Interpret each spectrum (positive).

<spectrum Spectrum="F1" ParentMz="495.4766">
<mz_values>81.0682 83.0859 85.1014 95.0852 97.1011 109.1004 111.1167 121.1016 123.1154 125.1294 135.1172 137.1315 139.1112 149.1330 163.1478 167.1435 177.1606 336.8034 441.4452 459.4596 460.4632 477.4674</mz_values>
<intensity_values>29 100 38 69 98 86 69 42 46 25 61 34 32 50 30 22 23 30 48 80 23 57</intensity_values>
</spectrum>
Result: Tentatively the lipid FA 32:1;O (C32H62O3, [M+H]+). Retention 641 s.
Annotated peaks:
  81.0682 = C6H9+
  83.0859 = C6H11+
  85.1014 = C6H13+
  95.0852 = C7H11+
  97.1011 = C7H13+
  109.1004 = C8H13+
  111.1167 = C8H15+
  121.1016 = C9H13+
  123.1154 = C9H15+
  135.1172 = C10H15+
  137.1315 = C10H17+
  139.1112 = C9H15O+
  149.1330 = C11H17+
  163.1478 = C12H19+
  167.1435 = C11H19O+
  441.4452 = C32H57+ (loss of 3 H2O)
  459.4596 = C32H59O+ (loss of 2 H2O)
  477.4674 = C32H61O2+ (loss of H2O)

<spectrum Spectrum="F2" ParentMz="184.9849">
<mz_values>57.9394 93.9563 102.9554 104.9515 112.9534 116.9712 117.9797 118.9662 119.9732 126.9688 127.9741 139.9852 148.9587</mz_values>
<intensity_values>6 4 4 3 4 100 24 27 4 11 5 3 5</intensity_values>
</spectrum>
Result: Likely inorganic or metal-containing ion. Retention 683 s.

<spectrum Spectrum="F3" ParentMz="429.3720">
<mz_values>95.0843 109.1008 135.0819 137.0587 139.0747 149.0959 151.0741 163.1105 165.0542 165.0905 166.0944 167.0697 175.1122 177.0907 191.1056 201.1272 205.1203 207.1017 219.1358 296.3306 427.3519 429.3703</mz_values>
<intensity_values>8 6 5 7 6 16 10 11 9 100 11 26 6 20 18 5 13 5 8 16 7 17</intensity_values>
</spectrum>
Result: Ion formula probably C29H49O2+. Retention 611 s.
Chance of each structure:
  0.30 Cc1c(C)c2c(c(C)c1O)C=CC(C)(CCCC(C)CCCC(C)CCCC(C)C)O2 as [M+H]+
  0.07 Tocopherylquinone, CC1=C(C)C(=O)C(CCC(C)(O)CCCC(C)CCCC(C)CCCC(C)C)=C(C)C1=O as [M+H-H2O]+
  0.63 other
Annotated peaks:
  95.0843 = C7H11+
  109.1008 = C8H13+
  135.0819 = C9H11O+
  137.0587 = C8H9O2+
  139.0747 = C8H11O2+
  149.0959 = C10H13O+
  151.0741 = C9H11O2+
  163.1105 = C11H15O+
  165.0905 = C10H13O2+
  175.1122 = C12H15O+
  177.0907 = C11H13O2+
  191.1056 = C12H15O2+
  201.1272 = C14H17O+
  205.1203 = C13H17O2+
  219.1358 = C14H19O2+
  429.3703 = C29H49O2+ (precursor)

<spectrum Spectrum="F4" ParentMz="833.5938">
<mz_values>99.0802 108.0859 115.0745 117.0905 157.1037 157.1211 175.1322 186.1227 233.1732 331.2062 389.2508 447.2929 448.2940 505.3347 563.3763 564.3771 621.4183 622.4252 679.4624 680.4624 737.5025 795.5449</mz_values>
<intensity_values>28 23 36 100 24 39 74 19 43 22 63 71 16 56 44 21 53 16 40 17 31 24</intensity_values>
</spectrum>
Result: No confident match or formula. Retention 602 s.

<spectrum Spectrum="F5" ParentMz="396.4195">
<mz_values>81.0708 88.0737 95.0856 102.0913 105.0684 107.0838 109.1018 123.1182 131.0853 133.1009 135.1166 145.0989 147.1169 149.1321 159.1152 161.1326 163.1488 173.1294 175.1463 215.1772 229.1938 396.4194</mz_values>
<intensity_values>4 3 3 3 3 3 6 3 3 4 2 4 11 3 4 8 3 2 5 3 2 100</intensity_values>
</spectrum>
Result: C26H54NO+; most likely C26H53NO as [M+H]+. No structure assigned. Retention 659 s.

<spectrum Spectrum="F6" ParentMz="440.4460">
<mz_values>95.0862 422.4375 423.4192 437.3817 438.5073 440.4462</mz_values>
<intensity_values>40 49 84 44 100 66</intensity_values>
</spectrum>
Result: Ion formula probably C28H58NO2+. Retention 637 s.
Chance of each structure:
  0.11 4-hydroxy-N-tetracosylbutanamide, CCCCCCCCCCCCCCCCCCCCCCCCNC(=O)CCCO as [M+H]+
  0.06 2,4,6,8-tetramethyltetracos-2-enoic acid, CCCCCCCCCCCCCCCCC(C)CC(C)CC(C)C=C(C)C(=O)O as [M+NH4]+
  0.06 tetracosyl 2-methylprop-2-enoate, C=C(C)C(=O)OCCCCCCCCCCCCCCCCCCCCCCCC as [M+NH4]+
  0.06 N-docosyl-6-hydroxyhexanamide, CCCCCCCCCCCCCCCCCCCCCCNC(=O)CCCCCO as [M+H]+
  0.71 other
Annotated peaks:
  95.0862 = C7H11+
  422.4375 = C28H56NO+ (loss of H2O)
  423.4192 = C28H55O2+ (loss of NH3)
  440.4462 = C28H58NO2+ (precursor)

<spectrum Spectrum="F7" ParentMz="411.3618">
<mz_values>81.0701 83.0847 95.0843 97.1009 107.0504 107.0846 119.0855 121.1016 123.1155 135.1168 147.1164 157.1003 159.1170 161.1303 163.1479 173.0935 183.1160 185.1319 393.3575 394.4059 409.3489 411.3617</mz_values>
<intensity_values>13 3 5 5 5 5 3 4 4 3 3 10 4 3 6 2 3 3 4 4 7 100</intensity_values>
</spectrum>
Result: C29H47O+; most likely C29H46O as [M+H]+. No structure assigned. Retention 609 s.
Chance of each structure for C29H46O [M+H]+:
  0.18 CCC(CCC(C)C1CCC2C3=CC=C4CC(O)C=CC4(C)C3CCC21C)C(C)C
  0.07 Stigmasta-3,5-dien-7-one, CCC(CCC(C)C1CCC2C3C(=O)C=C4C=CCCC4(C)C3CCC12C)C(C)C
  0.03 C=C1CCC(O)CC1=CC=C1CCCC2(C)C1CCC2C(C)C=CC(CC)C(C)C
  0.72 other
Annotated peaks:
  81.0701 = C6H9+
  83.0847 = C6H11+
  95.0843 = C7H11+
  97.1009 = C7H13+
  107.0504 = C7H7O+
  107.0846 = C8H11+
  119.0855 = C9H11+
  121.1016 = C9H13+
  123.1155 = C9H15+
  135.1168 = C10H15+
  147.1164 = C11H15+
  157.1003 = C12H13+
  159.1170 = C12H15+
  163.1479 = C12H19+
  183.1160 = C14H15+
  185.1319 = C14H17+
  411.3617 = C29H47O+ (precursor)

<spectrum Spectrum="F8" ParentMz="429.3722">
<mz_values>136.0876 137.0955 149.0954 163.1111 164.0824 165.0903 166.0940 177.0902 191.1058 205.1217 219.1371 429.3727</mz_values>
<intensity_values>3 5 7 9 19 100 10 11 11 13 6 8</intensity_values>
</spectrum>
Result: C29H49O2+; most likely C29H48O2 as [M+H]+. No structure assigned. Retention 638 s.
Chance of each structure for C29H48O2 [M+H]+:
  0.30 C=C(C)CCCC(C)CCCC(C)CCCC1(C)CCc2c(C)c(O)c(C)c(C)c2O1
  0.03 C=C(C)C(CCC(C)CCCC(C)C)CCC1(C)CCc2c(C)c(O)c(C)c(C)c2O1
  0.67 other
Annotated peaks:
  137.0955 = C9H13O+
  149.0954 = C10H13O+
  163.1111 = C11H15O+
  165.0903 = C10H13O2+
  177.0902 = C11H13O2+
  191.1058 = C12H15O2+
  205.1217 = C13H17O2+
  219.1371 = C14H19O2+
  429.3727 = C29H49O2+ (precursor)

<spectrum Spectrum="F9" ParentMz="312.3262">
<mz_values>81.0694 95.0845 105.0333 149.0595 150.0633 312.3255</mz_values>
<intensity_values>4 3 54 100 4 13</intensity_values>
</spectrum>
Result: Ion formula probably C20H42NO+. This spectrum alone may not be enough to confirm it. Much of the strong signal is not assigned to this ion. Retention 596 s.

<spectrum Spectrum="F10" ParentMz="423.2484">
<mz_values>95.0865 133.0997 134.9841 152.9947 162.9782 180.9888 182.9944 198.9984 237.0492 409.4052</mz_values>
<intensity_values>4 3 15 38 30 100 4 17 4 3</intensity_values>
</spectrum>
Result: [M+H]+ of C20H39O7P; best candidate, uncertain: dibutyl 2-dibutoxyphosphorylbutanedioate, CCCCOC(=O)CC(C(=O)OCCCC)P(=O)(OCCCC)OCCCC. Class: Organic phosphonic acids and derivatives. Retention 622 s.
Chance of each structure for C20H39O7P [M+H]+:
  0.63 dibutyl 2-dibutoxyphosphorylbutanedioate, CCCCOC(=O)CC(C(=O)OCCCC)P(=O)(OCCCC)OCCCC
  0.37 other
Annotated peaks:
  134.9841 = C3H4O4P+
  152.9947 = C3H6O5P+
  162.9782 = C4H4O5P+
  180.9888 = C4H6O6P+
  198.9984 = C4H8O7P+
  237.0492 = C8H14O6P+

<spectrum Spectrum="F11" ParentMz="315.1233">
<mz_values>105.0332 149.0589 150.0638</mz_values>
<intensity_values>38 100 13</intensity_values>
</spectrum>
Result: Likely Diethylene glycol dibenzoate, O=C(OCCOCCOC(=O)c1ccccc1)c1ccccc1 or a close isomer (C18H18O5, [M+H]+). Retention 591 s.
Chance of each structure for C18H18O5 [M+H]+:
  0.42 Diethylene glycol dibenzoate, O=C(OCCOCCOC(=O)c1ccccc1)c1ccccc1
  0.58 other
Annotated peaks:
  105.0332 = C7H5O+
  149.0589 = C9H9O2+

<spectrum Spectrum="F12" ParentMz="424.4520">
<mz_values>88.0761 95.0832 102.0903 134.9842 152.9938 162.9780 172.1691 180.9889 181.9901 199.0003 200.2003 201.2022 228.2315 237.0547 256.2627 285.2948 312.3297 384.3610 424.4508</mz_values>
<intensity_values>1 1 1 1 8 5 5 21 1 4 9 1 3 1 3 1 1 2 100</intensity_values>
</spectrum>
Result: The ion is C28H58NO+. This scan alone may not settle the call. Retention 653 s.

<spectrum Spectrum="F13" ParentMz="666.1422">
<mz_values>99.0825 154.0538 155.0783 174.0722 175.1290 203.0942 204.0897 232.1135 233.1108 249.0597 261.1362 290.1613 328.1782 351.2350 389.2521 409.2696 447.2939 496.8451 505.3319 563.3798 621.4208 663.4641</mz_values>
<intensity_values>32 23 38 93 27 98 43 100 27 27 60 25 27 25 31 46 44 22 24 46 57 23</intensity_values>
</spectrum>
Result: Not annotated. Retention 672 s.

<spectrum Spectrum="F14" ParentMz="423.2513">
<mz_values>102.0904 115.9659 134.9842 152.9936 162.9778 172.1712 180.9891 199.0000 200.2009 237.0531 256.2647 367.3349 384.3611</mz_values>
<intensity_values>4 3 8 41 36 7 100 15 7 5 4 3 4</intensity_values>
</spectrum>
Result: [M+H]+ of C20H39O7P; best candidate, uncertain: dibutyl 2-dibutoxyphosphorylbutanedioate, CCCCOC(=O)CC(C(=O)OCCCC)P(=O)(OCCCC)OCCCC. Class: Organic phosphonic acids and derivatives. Retention 656 s.
Chance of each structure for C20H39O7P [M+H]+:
  0.62 dibutyl 2-dibutoxyphosphorylbutanedioate, CCCCOC(=O)CC(C(=O)OCCCC)P(=O)(OCCCC)OCCCC
  0.38 other
Annotated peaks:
  134.9842 = C3H4O4P+
  152.9936 = C3H6O5P+
  162.9778 = C4H4O5P+
  180.9891 = C4H6O6P+
  237.0531 = C8H14O6P+

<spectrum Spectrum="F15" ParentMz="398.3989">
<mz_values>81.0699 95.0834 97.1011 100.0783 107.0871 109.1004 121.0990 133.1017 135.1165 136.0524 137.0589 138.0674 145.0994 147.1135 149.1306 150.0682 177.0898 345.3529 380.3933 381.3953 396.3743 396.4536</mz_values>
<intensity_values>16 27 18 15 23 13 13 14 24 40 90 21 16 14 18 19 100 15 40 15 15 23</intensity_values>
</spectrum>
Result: Ion formula probably C25H52NO2+. This scan alone may not settle the call. Retention 608 s.

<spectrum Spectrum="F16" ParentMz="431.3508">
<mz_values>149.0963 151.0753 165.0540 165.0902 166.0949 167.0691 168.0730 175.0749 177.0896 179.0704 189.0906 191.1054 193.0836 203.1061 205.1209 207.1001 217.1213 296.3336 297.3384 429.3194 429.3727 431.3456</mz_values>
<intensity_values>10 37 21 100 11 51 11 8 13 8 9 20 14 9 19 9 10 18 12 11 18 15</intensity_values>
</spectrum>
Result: Ion formula probably C28H47O3+. This scan alone may not settle the call. Retention 609 s.
Chance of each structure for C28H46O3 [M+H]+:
  0.07 CC1=C(C)C2=C(CCC(C)(CCCC(C)CCCC(C)CCCC(C)C)O2)C(=O)C1=O
  0.04 CC(=CCC1=C(O)C(C)=C(C)C(=O)C1=O)CCCC(C)CCCC(C)CCCC(C)C
  0.03 Cc1c(O)cc2c(c1C)OC(C)(CCCC(C)CCCC(C)CCCC(C)C)CC2=O
  0.86 other
Annotated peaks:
  149.0963 = C10H13O+
  151.0753 = C9H11O2+
  165.0540 = C9H9O3+
  165.0902 = C10H13O2+
  167.0691 = C9H11O3+
  175.0749 = C11H11O2+
  177.0896 = C11H13O2+
  179.0704 = C10H11O3+
  189.0906 = C12H13O2+
  191.1054 = C12H15O2+
  193.0836 = C11H13O3+
  203.1061 = C13H15O2+
  205.1209 = C13H17O2+
  207.1001 = C12H15O3+
  217.1213 = C14H17O2+

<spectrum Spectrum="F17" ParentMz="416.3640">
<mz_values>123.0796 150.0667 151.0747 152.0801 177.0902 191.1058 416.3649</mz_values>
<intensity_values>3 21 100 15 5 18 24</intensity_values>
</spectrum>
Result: Ranked ion formulas (unconfirmed): C26H46N3O+ (score 0.56, explains 93%). If right, neutral C26H45N3O, [M+H]+. Retention 621 s.

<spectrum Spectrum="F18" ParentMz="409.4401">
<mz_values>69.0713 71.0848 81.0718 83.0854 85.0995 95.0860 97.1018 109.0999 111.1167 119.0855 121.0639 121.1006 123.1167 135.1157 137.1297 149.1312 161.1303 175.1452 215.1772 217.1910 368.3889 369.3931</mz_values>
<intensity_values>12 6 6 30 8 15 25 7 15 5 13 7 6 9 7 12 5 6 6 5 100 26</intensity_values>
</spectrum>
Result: By mass alone: 111.1167 C8H15+, 97.1018 C7H13+, 95.0860 C7H11+, 85.0995 C6H13+, 83.0854 C6H11+, 71.0848 C5H11+, 69.0713 C5H9+. Retention 623 s.

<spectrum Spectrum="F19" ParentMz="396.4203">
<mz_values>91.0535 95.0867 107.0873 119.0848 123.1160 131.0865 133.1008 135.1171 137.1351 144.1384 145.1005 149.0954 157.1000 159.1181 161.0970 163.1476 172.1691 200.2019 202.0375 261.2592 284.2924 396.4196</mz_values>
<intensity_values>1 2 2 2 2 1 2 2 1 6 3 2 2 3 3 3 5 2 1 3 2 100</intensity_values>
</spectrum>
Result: Ion formula probably C26H54NO+. Retention 620 s.
Annotated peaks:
  95.0867 = C7H11+
  107.0873 = C8H11+
  123.1160 = C9H15+
  135.1171 = C10H15+
  144.1384 = C8H18NO+
  163.1476 = C12H19+
  172.1691 = C10H22NO+
  200.2019 = C12H26NO+
  284.2924 = C18H38NO+
  396.4196 = C26H54NO+ (precursor)

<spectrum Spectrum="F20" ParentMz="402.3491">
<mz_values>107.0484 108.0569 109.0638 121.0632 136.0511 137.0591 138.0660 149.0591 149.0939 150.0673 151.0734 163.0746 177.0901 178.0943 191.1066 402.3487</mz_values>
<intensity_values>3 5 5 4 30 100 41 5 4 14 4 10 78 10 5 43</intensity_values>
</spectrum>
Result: Ranked ion formulas (unconfirmed): C25H44N3O+ (score 0.22, explains 88%). Retention 607 s.

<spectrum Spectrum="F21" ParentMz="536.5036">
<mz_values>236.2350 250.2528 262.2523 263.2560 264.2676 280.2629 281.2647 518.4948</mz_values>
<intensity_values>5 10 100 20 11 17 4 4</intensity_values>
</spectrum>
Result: Tentatively the lipid Cer 34:2;O2 (C34H65NO3, [M+H]+). Retention 622 s.
Annotated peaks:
  236.2350 = C16H30N+
  250.2528 = C17H32N+
  262.2523 = C18H32N+
  264.2676 = C18H34N+
  280.2629 = C18H34NO+

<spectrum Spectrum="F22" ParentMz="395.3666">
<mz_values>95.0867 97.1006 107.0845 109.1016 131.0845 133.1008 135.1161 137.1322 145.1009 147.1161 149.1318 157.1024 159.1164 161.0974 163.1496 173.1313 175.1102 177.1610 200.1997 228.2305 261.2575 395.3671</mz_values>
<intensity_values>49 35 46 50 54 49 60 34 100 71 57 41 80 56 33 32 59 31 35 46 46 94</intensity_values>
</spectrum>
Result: Ion formula probably C29H47+. This scan alone may not settle the call. Retention 617 s.
Annotated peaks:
  95.0867 = C7H11+
  97.1006 = C7H13+
  107.0845 = C8H11+
  109.1016 = C8H13+
  131.0845 = C10H11+
  133.1008 = C10H13+
  135.1161 = C10H15+
  137.1322 = C10H17+
  145.1009 = C11H13+
  147.1161 = C11H15+
  149.1318 = C11H17+
  157.1024 = C12H13+
  159.1164 = C12H15+
  163.1496 = C12H19+
  173.1313 = C13H17+
  261.2575 = C19H33+
  395.3671 = C29H47+ (precursor)

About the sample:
Species: Homo sapiens
Acquired on: maXis
Preparation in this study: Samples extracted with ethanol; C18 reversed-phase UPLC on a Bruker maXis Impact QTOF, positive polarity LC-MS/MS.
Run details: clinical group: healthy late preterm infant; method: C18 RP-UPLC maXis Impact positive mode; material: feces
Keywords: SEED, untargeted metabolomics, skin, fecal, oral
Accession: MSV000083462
